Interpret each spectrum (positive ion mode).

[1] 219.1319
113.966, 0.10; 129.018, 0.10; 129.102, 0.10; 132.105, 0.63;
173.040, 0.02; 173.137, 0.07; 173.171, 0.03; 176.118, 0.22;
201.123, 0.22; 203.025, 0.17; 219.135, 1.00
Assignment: Composition C9H19N2O4+; not identified further. A better scan would help confirm this. Retention time: 48 s.

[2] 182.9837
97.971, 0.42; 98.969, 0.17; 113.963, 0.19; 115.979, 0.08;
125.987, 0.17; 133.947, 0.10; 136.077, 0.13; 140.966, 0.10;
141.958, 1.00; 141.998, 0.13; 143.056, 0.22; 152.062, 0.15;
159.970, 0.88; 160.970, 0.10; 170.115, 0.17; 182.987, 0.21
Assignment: Reads as inorganic or metal-containing ion. Retention time: 49 s.

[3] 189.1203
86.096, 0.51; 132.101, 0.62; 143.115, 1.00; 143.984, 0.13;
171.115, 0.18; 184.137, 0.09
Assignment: Ion C8H17N2O3+, likely [M+H]+ of C8H16N2O3; structure open. Retention time: 50 s.
Peak formulas, by exact mass: m/z 86.096 C5H12N+ | m/z 132.101 C6H14NO2+ (loss of C2H3NO) | m/z 171.115 C8H15N2O2+ (loss of H2O)
Possible structures for C8H16N2O3 [M+H]+ (probability): Gly-Ile, CCC(C)C(NC(=O)CN)C(=O)O 0.17 | Gly-Leu, CC(C)CC(NC(=O)CN)C(=O)O 0.09 | not listed 0.74

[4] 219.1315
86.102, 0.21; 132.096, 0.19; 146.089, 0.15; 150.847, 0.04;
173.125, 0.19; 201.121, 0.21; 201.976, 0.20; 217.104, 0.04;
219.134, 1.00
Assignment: Composition C9H19N2O4+; not identified further. A better scan would help confirm this. Retention time: 50 s.

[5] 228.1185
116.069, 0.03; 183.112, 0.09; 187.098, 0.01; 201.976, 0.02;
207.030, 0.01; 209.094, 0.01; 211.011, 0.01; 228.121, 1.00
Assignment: Composition C9H19NNaO4+; not identified further. Another ion of the same compound would help confirm this. Retention time: 51 s.

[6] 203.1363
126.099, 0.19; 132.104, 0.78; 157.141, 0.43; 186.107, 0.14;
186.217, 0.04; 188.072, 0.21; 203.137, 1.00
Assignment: Tentative composition C9H19N2O3+. A better scan would help confirm this. Some main peaks are unassigned, so the spectrum may be mixed. Retention time: 53 s.

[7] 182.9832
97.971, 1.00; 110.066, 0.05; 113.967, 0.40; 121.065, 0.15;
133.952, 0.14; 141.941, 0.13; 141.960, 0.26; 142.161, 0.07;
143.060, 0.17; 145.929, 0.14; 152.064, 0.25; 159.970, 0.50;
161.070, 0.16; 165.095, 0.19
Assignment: Reads as inorganic or metal-containing ion. Retention time: 56 s.

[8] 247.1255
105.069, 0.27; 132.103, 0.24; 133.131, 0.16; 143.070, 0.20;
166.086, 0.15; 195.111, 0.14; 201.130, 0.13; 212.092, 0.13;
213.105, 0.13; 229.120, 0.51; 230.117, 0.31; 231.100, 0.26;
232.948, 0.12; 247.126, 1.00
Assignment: Tentative composition C10H19N2O5+. A better scan would help confirm this. Retention time: 58 s.
Peak formulas, by exact mass: m/z 105.069 C8H9+ | m/z 132.103 C6H14NO2+ | m/z 143.070 C7H11O3+ | m/z 166.086 C9H12NO2+ (loss of CH7NO3) | m/z 212.092 C10H14NO4+ (loss of H2O + NH3) | m/z 229.120 C10H17N2O4+ (loss of H2O) | m/z 231.100 C9H15N2O5+ (loss of CH4) | m/z 247.126 C10H19N2O5+ (precursor)
Possible structures for C10H18N2O5 [M+H]+ (probability): aspartylleucine, CC(C)CC(NC(=O)C(N)CC(=O)O)C(=O)O 0.30 | Asp-Ile, CCC(C)C(NC(=O)C(N)CC(=O)O)C(=O)O 0.07 | not listed 0.63

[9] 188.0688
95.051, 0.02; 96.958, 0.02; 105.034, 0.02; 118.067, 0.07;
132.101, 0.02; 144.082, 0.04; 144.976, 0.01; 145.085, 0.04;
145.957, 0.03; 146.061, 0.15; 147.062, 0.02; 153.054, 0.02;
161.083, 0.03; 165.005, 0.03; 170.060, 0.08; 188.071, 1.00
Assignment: Tentative composition C11H10NO2+. Retention time: 60 s.
Peak formulas, by exact mass: m/z 105.034 C7H5O+ (loss of C4H5NO) | m/z 118.067 C8H8N+ (loss of C3H2O2) | m/z 144.082 C10H10N+ (loss of CO2) | m/z 146.061 C9H8NO+ (loss of C2H2O) | m/z 170.060 C11H8NO+ (loss of H2O) | m/z 188.071 C11H10NO2+ (precursor)

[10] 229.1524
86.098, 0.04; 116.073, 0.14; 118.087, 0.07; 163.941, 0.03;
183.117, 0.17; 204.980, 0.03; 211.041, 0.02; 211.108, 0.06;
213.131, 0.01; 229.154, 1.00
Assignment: Tentative composition C11H21N2O3+. A better scan would help confirm this. Retention time: 65 s.

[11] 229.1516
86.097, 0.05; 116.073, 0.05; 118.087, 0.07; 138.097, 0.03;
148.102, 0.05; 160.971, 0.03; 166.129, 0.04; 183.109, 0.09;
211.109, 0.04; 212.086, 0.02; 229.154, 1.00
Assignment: Tentative composition C11H21N2O3+. A better scan would help confirm this. Retention time: 66 s.

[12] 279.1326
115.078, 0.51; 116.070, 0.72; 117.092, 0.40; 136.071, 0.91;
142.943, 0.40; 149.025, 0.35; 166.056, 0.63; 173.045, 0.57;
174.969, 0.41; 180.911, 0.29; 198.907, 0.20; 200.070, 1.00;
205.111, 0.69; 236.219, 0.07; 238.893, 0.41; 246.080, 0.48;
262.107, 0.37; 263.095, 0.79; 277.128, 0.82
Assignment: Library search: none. No confident formula. Precursor loses NH3 to 262.107. Fragments with one fitting formula: 116.070 C5H10NO2+. Retention time: 67 s.

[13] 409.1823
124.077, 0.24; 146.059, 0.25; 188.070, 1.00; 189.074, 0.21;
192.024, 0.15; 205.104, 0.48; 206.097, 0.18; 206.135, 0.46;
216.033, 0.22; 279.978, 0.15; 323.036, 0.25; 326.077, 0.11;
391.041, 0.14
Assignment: Ion C22H25N4O4+, likely [M+H]+ of C22H24N4O4; structure open. A better scan would help confirm this. Retention time: 70 s.
Peak formulas, by exact mass: m/z 124.077 C7H10NO+ | m/z 188.070 C11H10NO2+ | m/z 206.097 C15H12N+

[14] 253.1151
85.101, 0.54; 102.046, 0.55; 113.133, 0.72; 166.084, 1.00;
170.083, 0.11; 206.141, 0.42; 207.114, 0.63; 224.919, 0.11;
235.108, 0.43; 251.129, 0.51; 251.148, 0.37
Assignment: Tentative composition C12H17N2O4+. This spectrum alone may not be enough to confirm it. Retention time: 71 s.
Peak formulas, by exact mass: m/z 85.101 C6H13+ | m/z 166.084 C9H12NO2+ (loss of C3H5NO2) | m/z 170.083 C8H12NO3+ (loss of C4H5NO) | m/z 207.114 C11H15N2O2+ (loss of CH2O2) | m/z 235.108 C12H15N2O3+ (loss of H2O)

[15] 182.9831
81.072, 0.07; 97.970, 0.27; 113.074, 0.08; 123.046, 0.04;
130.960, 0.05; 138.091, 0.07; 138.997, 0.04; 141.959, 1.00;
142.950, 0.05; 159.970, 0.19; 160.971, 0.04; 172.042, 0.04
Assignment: Reads as inorganic or metal-containing ion. A better scan would help confirm this. Retention time: 72 s.

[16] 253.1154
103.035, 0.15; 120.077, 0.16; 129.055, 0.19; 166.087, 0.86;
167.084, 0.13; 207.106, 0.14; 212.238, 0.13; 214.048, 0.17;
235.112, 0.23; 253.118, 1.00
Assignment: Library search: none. Formula candidates: C12H17N2O4+ (43% of fragment height). Retention time: 72 s.

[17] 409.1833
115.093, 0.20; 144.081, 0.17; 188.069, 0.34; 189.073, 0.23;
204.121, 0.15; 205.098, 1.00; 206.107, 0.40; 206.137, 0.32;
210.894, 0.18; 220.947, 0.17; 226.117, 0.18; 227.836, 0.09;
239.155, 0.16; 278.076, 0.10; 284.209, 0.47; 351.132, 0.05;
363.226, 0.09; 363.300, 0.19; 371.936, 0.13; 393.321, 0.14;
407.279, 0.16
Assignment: Tentative composition C22H25N4O4+. A better scan would help confirm this. Retention time: 74 s.
Peak formulas, by exact mass: m/z 144.081 C10H10N+ | m/z 205.098 C11H13N2O2+ | m/z 226.117 C10H16N3O3+ | m/z 239.155 C16H19N2+ | m/z 351.132 C20H19N2O4+ (loss of C2H6N2)

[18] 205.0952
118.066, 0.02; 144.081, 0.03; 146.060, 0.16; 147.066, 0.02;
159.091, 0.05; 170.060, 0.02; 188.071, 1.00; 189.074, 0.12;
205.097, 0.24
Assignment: Likely Tryptophan, NC(Cc1c[nH]c2ccccc12)C(=O)O (C11H12N2O2, [M+H]+). Class: Indoles and derivatives. Retention time: 85 s.
Peak formulas, by exact mass: m/z 146.060 C9H8NO+ (loss of C2H5NO) | m/z 159.091 C10H11N2+ tryptophan immonium | m/z 188.071 C11H10NO2+ (loss of NH3) | m/z 205.097 C11H13N2O2+ (precursor)
Possible structures for C11H12N2O2 [M+H]+ (probability): Tryptophan, NC(Cc1c[nH]c2ccccc12)C(=O)O 0.84 | not listed 0.16

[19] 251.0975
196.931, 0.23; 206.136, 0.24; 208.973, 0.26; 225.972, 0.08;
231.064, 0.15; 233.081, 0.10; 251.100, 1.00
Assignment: Composition C10H16N2NaO4+; not identified further. Another ion of the same compound would help confirm this. Retention time: 89 s.

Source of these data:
Source: Homo sapiens
Mass spectrometer: maXis
Study design: Skin swab extracts from human subjects, including lesions, were analysed by LC-MS/MS for untargeted metabolomics. Swabs were arranged on two plates, with blanks, pooled QCs, saline and lotion controls.
Preparation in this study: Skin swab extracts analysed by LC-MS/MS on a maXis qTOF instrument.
This injection: material: skin swab extract
Project: skin swabs
